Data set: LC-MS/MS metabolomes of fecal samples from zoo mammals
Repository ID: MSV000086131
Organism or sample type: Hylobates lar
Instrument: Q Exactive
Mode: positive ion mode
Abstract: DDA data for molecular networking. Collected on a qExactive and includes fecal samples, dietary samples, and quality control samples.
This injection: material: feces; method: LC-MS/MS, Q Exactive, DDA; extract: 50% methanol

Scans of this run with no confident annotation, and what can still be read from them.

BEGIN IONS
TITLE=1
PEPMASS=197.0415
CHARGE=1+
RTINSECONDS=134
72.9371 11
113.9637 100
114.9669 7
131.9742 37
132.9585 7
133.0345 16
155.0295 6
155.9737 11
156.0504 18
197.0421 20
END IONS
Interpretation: Tentative composition C7H10NaO5+. This ion alone may not settle the call. Some main peaks are unassigned, so the spectrum may be mixed.

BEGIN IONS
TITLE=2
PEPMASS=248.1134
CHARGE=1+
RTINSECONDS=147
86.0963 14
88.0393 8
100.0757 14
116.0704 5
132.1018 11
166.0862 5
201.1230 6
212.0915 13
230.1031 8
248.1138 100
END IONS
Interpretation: Tentative composition C11H14N5O2+.

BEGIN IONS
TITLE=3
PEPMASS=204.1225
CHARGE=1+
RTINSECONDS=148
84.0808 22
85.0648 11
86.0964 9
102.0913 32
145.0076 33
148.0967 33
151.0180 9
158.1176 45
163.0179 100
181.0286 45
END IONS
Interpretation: The ion is C9H18NO4+. Some main peaks are unassigned, so the spectrum may be mixed.

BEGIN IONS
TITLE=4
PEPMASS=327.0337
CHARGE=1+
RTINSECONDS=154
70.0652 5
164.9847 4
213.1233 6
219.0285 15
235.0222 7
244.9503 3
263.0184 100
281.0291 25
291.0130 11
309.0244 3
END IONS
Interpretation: Losses from the precursor: 2 H2O to 291.0130, CH2O2 to 281.0291, CH2O2 + H2O to 263.0184. Low-mass fragments fit 70.0652 C4H8N+. Ranked ion formulas (unconfirmed): C10H13N2NaO7P+, score 0.40.

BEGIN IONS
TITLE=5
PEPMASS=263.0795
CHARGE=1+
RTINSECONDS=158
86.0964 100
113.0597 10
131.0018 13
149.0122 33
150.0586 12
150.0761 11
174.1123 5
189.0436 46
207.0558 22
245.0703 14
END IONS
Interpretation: Losses from the precursor: H2O to 245.0703. Ranked ion formulas (unconfirmed): C8H15N4O4S+, score 0.65. Top candidate: [M+H]+ of C8H14N4O4S. If C8H15N4O4S+: main product ions: 245.0703 C8H13N4O3S+, 189.0436 C5H9N4O2S+, 150.0761 C5H12NO4+, 150.0586 C5H12NO2S+, 113.0597 C6H9O2+, 86.0964 C5H12N+.

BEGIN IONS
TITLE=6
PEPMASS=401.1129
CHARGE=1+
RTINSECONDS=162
99.0553 5 C4H7N2O+
103.0212 3
142.0862 3
159.0586 19 C6H11N2OS+
175.0535 6 C6H11N2O2S+
183.0418 4
184.0965 11 C9H14NO3+
201.0690 11 C8H13N2O2S+
261.1269 6 C11H21N2O3S+
303.1369 100 C13H23N2O4S+ (H3PO4 lost)
END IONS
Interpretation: [M+H]+ of C13H25N2O8PS; best candidate, uncertain: S-acetylphosphopantotheine, CC(=O)SCCNC(=O)CCNC(=O)C(O)C(C)(C)COP(=O)(O)O. (p = 0.65).
Chance of each structure for C13H25N2O8PS [M+H]+: S-acetylphosphopantotheine, CC(=O)SCCNC(=O)CCNC(=O)C(O)C(C)(C)COP(=O)(O)O (65%) | other (35%)

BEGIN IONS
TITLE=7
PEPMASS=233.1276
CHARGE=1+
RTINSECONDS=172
102.0549 100 C4H8NO2+
144.0809 3
146.0599 21 C9H8NO+ (C4H9NO lost)
151.9767 6
163.9766 3
164.9845 5
188.0704 87 C11H10NO2+ (C2H7N lost)
191.9709 5
192.9785 3
233.1277 5 C13H17N2O2+ precursor
END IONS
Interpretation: [M+H]+ of C13H16N2O2, probably 2-(dimethylamino)-3-(1H-indol-3-yl)propanoic acid, CN(C)C(Cc1c[nH]c2ccccc12)C(=O)O. (p = 0.77).
Chance of each structure for C13H16N2O2 [M+H]+: 2-(dimethylamino)-3-(1H-indol-3-yl)propanoic acid, CN(C)C(Cc1c[nH]c2ccccc12)C(=O)O (77%) | other (23%)

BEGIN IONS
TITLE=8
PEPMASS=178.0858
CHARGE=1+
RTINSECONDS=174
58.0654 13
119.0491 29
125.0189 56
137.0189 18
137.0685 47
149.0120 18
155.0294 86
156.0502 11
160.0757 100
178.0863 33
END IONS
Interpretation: Likely formula C10H11NO2 ([M+H]+, ion C10H12NO2+).

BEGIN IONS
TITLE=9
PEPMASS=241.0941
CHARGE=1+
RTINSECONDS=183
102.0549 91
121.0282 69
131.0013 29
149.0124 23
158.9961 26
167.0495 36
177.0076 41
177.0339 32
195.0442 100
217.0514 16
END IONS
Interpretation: Low-mass fragments fit 102.0549 C4H8NO2+.

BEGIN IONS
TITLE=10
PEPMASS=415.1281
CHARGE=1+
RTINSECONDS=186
89.0597 7 C4H9O2+
99.0551 8 C4H7N2O+
142.0865 4
159.0585 22 C6H11N2OS+
175.0535 6
183.0420 5 C5H12O5P+
184.0966 13 C9H14NO3+
215.0847 11 C9H15N2O2S+
261.1265 18 C11H21N2O3S+
317.1525 100 C14H25N2O4S+ (H3PO4 lost)
END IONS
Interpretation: [M+H]+ of C14H27N2O8PS, probably CCC(=O)SCCNC(=O)CCNC(=O)C(O)C(C)(C)COP(=O)(O)O. (p = 0.74).
Chance of each structure for C14H27N2O8PS [M+H]+: CCC(=O)SCCNC(=O)CCNC(=O)C(O)C(C)(C)COP(=O)(O)O (74%) | other (26%)

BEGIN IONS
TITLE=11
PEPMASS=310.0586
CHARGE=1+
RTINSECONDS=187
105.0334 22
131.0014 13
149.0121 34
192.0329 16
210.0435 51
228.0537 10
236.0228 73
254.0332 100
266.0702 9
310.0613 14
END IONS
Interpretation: Likely metal adduct ion. (p = 0.58)

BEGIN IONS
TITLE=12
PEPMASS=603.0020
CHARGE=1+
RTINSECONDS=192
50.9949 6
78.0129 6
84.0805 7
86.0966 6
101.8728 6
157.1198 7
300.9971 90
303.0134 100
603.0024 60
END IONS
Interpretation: Low-mass fragments fit 86.0966 C5H12N+, 84.0805 C5H10N+.

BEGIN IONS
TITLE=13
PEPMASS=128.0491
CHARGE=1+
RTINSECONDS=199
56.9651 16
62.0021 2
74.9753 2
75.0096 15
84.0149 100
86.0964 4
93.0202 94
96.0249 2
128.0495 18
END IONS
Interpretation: Tentative composition C9H6N+. May be an in-source fragment. Some main peaks are unassigned, so the spectrum may be mixed.

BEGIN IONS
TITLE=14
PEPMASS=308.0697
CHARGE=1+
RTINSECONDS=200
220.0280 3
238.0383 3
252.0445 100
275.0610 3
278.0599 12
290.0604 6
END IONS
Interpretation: Losses from the precursor: CH2O to 278.0599. Ranked ion formulas (unconfirmed): C13H14N3O4S+, score 0.18.

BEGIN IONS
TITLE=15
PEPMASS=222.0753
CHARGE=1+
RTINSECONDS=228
98.9753 7
139.9238 83
148.0755 7 C9H10NO+ (C2H2O3 lost)
157.9346 42
158.0599 28 C10H8NO+ (CH2O2 + H2O lost)
162.0910 10
176.0705 83 C10H10NO2+ (CH2O2 lost)
186.0547 18 C11H8NO2+ (2 H2O lost)
204.0653 100 C11H10NO3+ (H2O lost)
222.0758 22 C11H12NO4+ precursor
END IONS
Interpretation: Likely formula C11H11NO4 ([M+H]+, ion C11H12NO4+). (p = 0.82)

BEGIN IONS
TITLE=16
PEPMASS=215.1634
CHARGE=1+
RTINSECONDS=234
81.0697 41 C6H9+
95.0854 68 C7H11+
132.9550 27
133.1008 30 C10H13+ (C2H10O3 lost)
133.9267 61
150.9410 27
150.9656 39
151.9374 97
161.1325 100 C12H17+ (3 H2O lost)
179.1429 51 C12H19O+ (2 H2O lost)
END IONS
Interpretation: Tentative composition C12H23O3+. (p = 0.74)

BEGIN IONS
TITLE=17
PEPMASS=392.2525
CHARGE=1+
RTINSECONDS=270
86.0963 65 C5H12N+
120.0807 100 C8H10N+
132.1017 3
233.1645 58 C14H21N2O+
245.1856 11 C12H25N2O3+
261.1595 4
END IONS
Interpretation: [M+H]+ of C21H33N3O4; a weak lead is Phe-Leu-Ile, CCC(C)C(NC(=O)C(CC(C)C)NC(=O)C(N)Cc1ccccc1)C(=O)O or something close to it. (p = 0.52)

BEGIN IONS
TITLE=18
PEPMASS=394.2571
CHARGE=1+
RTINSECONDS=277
207.0332 3
240.2321 12 C15H30NO+
258.2425 87 C15H32NO2+
281.0684 3
303.1015 3
376.2484 4 C22H34NO4+ (H2O lost)
394.2587 100 C22H36NO5+ precursor
END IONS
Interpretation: Tentative composition C22H36NO5+. A better scan would help confirm this. (p = 0.78)

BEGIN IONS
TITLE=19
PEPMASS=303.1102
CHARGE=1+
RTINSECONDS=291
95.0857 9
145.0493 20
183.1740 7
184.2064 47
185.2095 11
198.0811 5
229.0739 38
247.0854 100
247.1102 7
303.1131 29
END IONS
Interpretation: Low-mass fragments fit 145.0493 C6H9O4+, 95.0857 C7H11+.

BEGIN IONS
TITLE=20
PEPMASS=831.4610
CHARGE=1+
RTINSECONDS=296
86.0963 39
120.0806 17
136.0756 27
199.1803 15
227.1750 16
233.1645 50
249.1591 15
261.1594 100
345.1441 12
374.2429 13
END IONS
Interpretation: Low-mass fragments fit 136.0756 C8H10NO+, 120.0806 C8H10N+, 86.0963 C5H12N+. Possible markers: 136.0756 (tyrosine immonium), 120.0806 (phenylalanine immonium), 86.0963 (leucine or isoleucine immonium).

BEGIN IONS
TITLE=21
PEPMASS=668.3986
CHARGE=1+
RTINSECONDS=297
86.0964 71 C5H12N+
120.0806 32 C8H10N+
127.0407 3
199.1805 47 C11H23N2O+
227.1755 17 C12H23N2O2+
233.1651 68 C14H21N2O+
261.1592 100 C15H21N2O2+
329.2237 7
374.2430 6 C21H32N3O3+
586.1875 5
END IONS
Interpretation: Tentative composition C36H54N5O7+. (p = 0.79).
Chance of each structure: CC(C)CC(N)C(=O)NC(CC(C)C)C(=O)NC(Cc1ccccc1)C(=O)NC(Cc1ccc(O)cc1)C(=O)NC(CC(C)C)C(=O)O as [M+H]+ (in silico) (11%) | CC(C)CC(NC(=O)C(CCc1ccccc1)NC(=O)CO)C(=O)NC(Cc1ccccc1)C(=O)NC(CC(C)C)C(=O)C1(C)CO1 as [M+NH4]+ (6%) | other (83%)

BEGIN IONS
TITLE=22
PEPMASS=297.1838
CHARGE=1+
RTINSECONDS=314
113.0711 6
145.1011 54 C11H13+
195.1166 14 C15H15+
201.0718 22
209.1328 8 C16H17+ (C4H8O2 lost)
215.0116 7
236.1557 15 C18H20+•
251.1792 34 C19H23+ (CH2O2 lost)
282.1614 22 C19H22O2+•
297.1845 100 C20H25O2+ precursor
END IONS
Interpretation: Tentative composition C20H25O2+. (p = 0.70)

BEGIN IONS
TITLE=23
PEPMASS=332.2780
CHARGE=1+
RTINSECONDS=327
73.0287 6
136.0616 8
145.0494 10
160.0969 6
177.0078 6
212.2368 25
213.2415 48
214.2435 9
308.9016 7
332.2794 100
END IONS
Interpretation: Low-mass fragments fit 160.0969 C7H14NO3+, 73.0287 C3H5O2+.

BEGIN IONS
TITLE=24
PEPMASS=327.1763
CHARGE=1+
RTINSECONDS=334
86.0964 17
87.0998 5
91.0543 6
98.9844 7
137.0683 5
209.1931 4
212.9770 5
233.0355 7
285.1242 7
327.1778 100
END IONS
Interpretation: Low-mass fragments fit 91.0543 C7H7+, 86.0964 C5H12N+. Possible markers: 91.0543 (benzyl or tropylium), 86.0964 (leucine or isoleucine immonium).

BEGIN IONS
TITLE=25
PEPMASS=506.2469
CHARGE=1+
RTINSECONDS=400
71.0855 3
120.9661 38
176.9926 11 C3H7NaO5P+
189.9875 4 C3H6NNaO5P+
195.0035 13 C3H9NaO6P+
207.9978 40 C3H8NNaO6P+
299.2579 100 C18H35O3+
339.2507 8 C18H36NaO4+
401.2065 38 C18H35NaO6P+
419.2164 97 C18H37NaO7P+ (C3H5NO2 lost)
END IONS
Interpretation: Tentatively the lipid LPS 15:0 (C21H42NO9P, [M+Na]+). (p = 0.67)

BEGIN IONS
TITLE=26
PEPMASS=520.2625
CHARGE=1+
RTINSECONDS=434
110.0214 3
120.9662 31
176.9916 8 C3H7NaO5P+
189.9881 6 C3H6NNaO5P+
195.0026 16 C3H9NaO6P+
207.9977 40 C3H8NNaO6P+
313.2735 93 C19H37O3+
353.2659 7 C19H38NaO4+
415.2212 34 C19H37NaO6P+
433.2325 100 C19H39NaO7P+ (C3H5NO2 lost)
END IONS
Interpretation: Tentatively the lipid LPS 16:0 (C22H44NO9P, [M+Na]+). (p = 0.53)

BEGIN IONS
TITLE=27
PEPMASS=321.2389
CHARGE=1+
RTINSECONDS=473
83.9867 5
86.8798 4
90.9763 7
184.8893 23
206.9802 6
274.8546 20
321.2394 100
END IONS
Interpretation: The ion is C18H34NaO3+. This ion alone may not settle the call.

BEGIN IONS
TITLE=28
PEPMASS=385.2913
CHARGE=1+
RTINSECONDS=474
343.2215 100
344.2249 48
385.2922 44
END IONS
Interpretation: Tentative composition C20H42NaO5+. This ion alone may not settle the call. Some main peaks are unassigned, so the spectrum may be mixed.

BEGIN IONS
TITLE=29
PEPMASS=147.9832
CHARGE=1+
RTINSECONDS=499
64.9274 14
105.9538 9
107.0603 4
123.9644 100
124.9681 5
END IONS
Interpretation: Likely inorganic or metal-containing ion. (p = 0.80)

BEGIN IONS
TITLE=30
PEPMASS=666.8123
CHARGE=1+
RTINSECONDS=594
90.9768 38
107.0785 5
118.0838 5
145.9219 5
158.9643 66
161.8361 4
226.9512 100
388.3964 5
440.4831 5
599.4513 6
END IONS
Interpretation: Likely inorganic or metal-containing ion. (p = 0.80)

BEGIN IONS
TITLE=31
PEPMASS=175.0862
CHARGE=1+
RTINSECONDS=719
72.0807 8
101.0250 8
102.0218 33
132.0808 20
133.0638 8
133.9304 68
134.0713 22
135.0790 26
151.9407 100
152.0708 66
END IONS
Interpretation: Tentative composition C10H11N2O+. The call may need more than this one scan.

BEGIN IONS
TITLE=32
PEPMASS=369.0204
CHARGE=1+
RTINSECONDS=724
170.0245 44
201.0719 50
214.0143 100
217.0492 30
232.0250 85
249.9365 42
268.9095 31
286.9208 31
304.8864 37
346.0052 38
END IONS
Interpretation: Unknown.
